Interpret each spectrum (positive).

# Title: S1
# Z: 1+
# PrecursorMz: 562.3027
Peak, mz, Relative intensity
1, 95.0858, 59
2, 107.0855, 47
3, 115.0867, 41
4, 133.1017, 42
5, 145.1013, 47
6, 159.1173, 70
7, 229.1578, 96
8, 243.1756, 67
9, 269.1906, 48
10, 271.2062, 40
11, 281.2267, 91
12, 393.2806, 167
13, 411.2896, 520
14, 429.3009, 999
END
C27H48NO9S+; most likely C27H44O9S as [M+NH4]+. No structure assigned. RT 3.6 min.

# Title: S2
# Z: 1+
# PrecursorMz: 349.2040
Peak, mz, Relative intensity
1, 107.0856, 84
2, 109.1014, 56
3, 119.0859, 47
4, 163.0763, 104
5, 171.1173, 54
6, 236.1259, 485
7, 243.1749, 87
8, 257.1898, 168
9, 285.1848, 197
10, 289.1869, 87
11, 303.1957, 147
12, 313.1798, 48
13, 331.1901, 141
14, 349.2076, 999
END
Low-mass fragments fit 171.1173 C13H15+, 119.0859 C9H11+, 109.1014 C8H13+, 107.0856 C8H11+. RT 3.6 min.

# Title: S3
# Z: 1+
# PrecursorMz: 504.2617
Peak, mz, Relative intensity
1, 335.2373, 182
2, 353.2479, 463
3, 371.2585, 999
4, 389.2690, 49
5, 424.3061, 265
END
Ion formula probably C24H42NO8S+. RT 3.5 min.

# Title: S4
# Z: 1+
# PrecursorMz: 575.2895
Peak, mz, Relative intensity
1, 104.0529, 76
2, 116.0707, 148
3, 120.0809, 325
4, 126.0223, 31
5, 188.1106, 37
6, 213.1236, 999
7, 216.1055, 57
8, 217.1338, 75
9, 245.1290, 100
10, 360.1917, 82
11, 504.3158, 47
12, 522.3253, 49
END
Low-mass fragments fit 120.0809 C8H10N+, 116.0707 C5H10NO2+. Commonly read as 120.0809 (phenylalanine immonium), though other structures fit. RT 3.7 min.

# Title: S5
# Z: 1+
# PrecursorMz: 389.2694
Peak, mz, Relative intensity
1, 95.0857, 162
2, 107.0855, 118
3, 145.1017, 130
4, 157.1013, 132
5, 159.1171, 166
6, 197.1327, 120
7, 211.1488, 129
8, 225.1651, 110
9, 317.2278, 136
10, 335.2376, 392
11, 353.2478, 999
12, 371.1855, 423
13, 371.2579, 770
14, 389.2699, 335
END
[M+H-2H2O]+ of C24H40O6; probably CC(CCC(=O)O)C1CCC2C3C(O)C(O)C4CC(O)CCC4(C)C3CC(O)C12C or a near isomer. Likely class: Steroids and steroid derivatives. RT 3.5 min.
Peaks: 389.2699: C24H37O4+ precursor | 371.2579: C24H35O3+ loss of H2O | 353.2478: C24H33O2+ loss of 2 H2O | 335.2376: C24H31O+ loss of 3 H2O | 317.2278: C24H29+ loss of H8O4 | 225.1651: C17H21+ loss of C7H16O4 | 211.1488: C16H19+ loss of C8H18O4 | 197.1327: C15H17+ loss of C9H20O4 | 159.1171: C12H15+ | 157.1013: C12H13+ | 145.1017: C11H13+ | 107.0855: C8H11+ | 95.0857: C7H11+
Chance of each structure: 3beta,7alpha,12alpha-Trihydroxychol-5-en-24-oic Acid, CC(CCC(=O)O)C1CCC2C3C(O)C=C4CC(O)CCC4(C)C3CC(O)C12C as [M+H-H2O]+ (0.11) | CC(CCC(=O)O)C1CCC2C3C(O)C(O)C4CC(O)CCC4(C)C3CC(O)C12C as [M+H-2H2O]+ (0.05) | CC(CCC(=O)O)C1CCC2C3C(=O)C(O)C4CC(O)CCC4(C)C3CCC12C as [M+H-H2O]+ (0.04) | not listed (0.80)

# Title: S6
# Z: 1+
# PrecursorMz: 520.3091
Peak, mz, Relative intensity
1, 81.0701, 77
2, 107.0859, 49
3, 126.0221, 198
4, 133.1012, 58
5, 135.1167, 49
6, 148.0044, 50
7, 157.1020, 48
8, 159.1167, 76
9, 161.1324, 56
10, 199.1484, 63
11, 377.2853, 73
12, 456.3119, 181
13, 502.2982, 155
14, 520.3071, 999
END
C27H47NNaO5S+; most likely C27H47NO5S as [M+Na]+. No structure assigned. Likely class: Steroids and steroid derivatives. Another ion of the same compound would help confirm this. RT 3.6 min.
Peaks: 520.3071: C27H47NNaO5S+ precursor | 502.2982: C27H45NNaO4S+ loss of H2O | 377.2853: C22H42NaOS+ loss of C5H5NO4 | 199.1484: C15H19+ | 161.1324: C12H17+ | 159.1167: C12H15+ | 157.1020: C12H13+ | 148.0044: C2H7NNaO3S+ | 135.1167: C10H15+ | 133.1012: C10H13+ | 126.0221: C2H8NO3S+ | 107.0859: C8H11+ | 81.0701: C6H9+

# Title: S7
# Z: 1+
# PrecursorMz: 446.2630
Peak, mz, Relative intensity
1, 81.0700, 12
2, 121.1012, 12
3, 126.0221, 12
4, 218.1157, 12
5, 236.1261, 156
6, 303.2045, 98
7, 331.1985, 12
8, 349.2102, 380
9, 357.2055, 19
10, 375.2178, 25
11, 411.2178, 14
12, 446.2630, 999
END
C22H37N3NaO5+; most likely C22H37N3O5 as [M+Na]+. No structure assigned. RT 3.6 min.
Peaks: 446.2630: C22H37N3NaO5+ precursor | 349.2102: C17H30N2NaO4+ loss of C5H7NO | 303.2045: C16H28N2NaO2+ loss of C6H9NO3 | 236.1261: C11H19NNaO3+

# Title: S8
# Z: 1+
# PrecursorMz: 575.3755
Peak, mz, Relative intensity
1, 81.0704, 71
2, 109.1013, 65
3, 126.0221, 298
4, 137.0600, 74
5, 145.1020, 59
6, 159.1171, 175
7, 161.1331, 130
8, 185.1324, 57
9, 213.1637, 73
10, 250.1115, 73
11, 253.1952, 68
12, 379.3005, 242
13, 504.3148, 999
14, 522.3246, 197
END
[M+NH4]+ of C29H51NO7S; a weak lead is CC(CCCC(C)C1CCC2C3C(O)CC4CC(O)CCC4(C)C3CC(O)C12C)C(=O)NCCS(=O)(=O)O or something close to it. Likely class: Steroids and steroid derivatives. RT 3.4 min.
Peaks: 522.3246: C29H48NO5S+ loss of 2 H2O + NH3 | 504.3148: C29H46NO4S+ loss of H9NO3 | 253.1952: C19H25+ | 250.1115: C10H20NO4S+ | 213.1637: C16H21+ | 185.1324: C14H17+ | 161.1331: C12H17+ | 159.1171: C12H15+ | 145.1020: C11H13+ | 137.0600: C8H9O2+ | 126.0221: C2H8NO3S+ | 109.1013: C8H13+ | 81.0704: C6H9+
Chance of each structure for C29H51NO7S [M+NH4]+: CC(CCCC(C)C1CCC2C3C(O)CC4CC(O)CCC4(C)C3CC(O)C12C)C(=O)NCCS(=O)(=O)O (0.14) | CC(CCCC(C)C1CCC2C3C(O)CC4CC(O)CC(O)C4(C)C3CCC12C)C(=O)NCCS(=O)(=O)O (0.03) | not listed (0.83)

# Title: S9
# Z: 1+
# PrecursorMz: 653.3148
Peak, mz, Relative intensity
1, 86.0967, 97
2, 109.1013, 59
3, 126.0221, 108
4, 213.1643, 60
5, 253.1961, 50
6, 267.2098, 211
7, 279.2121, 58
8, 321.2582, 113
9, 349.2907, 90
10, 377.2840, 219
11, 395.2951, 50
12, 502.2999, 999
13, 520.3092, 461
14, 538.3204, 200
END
Low-mass fragments fit 109.1013 C8H13+, 86.0967 C5H12N+. RT 3.5 min.

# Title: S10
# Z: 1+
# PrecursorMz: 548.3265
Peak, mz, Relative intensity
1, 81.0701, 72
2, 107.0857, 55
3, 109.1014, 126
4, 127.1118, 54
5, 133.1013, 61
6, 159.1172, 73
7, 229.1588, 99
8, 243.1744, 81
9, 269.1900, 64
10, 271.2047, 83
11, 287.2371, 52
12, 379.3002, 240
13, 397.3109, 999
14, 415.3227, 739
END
C27H50NO8S+; most likely C27H46O8S as [M+NH4]+. No structure assigned. RT 3.6 min.

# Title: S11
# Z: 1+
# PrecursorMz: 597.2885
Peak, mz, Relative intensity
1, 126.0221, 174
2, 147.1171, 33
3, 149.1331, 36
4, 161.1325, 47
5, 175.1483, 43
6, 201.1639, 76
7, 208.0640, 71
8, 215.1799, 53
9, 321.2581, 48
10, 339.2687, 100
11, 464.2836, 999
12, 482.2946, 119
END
Ion formula C26H49N2O9S2+; adduct and structure open. RT 3.5 min.

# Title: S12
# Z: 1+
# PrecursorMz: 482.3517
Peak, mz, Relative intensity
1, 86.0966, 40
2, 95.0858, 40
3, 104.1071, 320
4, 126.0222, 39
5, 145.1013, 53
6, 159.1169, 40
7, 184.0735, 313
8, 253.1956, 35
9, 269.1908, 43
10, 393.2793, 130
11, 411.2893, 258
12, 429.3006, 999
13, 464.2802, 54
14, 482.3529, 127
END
Low-mass fragments fit 145.1013 C11H13+, 104.1071 C5H14NO+. Commonly read as 104.1071 (choline), though other structures fit. RT 3.7 min.

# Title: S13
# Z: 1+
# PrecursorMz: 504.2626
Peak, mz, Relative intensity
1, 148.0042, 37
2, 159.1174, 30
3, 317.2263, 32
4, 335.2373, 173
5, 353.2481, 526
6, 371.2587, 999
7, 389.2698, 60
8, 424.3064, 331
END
Ion formula probably C24H42NO8S+. RT 3.6 min.

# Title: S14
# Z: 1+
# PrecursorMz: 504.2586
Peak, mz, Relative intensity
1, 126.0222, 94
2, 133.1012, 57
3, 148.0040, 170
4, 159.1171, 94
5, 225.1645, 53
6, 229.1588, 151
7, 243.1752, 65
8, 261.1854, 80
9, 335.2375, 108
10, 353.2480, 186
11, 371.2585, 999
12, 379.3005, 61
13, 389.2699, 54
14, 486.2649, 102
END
Low-mass fragments fit 159.1171 C12H15+, 133.1012 C10H13+. RT 3.4 min.

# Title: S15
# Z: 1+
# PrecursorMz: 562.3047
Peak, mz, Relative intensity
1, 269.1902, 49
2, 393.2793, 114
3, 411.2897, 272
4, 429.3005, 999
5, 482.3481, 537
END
Ion formula probably C27H48NO9S+. RT 3.7 min.

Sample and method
Sample origin: Mus musculus
Instrument: Q Exactive
Material: feces
Study: IHCair BSH mouse fecal QE
Repository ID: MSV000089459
